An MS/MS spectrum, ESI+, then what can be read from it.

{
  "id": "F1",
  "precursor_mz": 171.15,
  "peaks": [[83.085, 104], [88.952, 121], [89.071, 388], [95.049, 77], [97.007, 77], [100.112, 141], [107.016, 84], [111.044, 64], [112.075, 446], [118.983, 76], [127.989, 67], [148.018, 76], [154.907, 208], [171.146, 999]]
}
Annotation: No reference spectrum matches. No formula scored well. Fragments with one fitting formula: 112.075 C6H10NO+, 100.112 C6H14N+, 89.071 C3H9N2O+, 83.085 C6H11+. It comes off at 46 s.

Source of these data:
Source given for the study: environmental samples
Acquired on: Q Exactive
Study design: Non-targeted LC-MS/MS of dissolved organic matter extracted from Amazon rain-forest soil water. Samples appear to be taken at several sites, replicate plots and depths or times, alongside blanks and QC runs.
Material: soil dissolved organic matter
Method: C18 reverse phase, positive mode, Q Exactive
Setting: Amazon rain-forest soil
Extract: solid phase extraction (PPL), methanol
Dataset: Soil DOM
Accession: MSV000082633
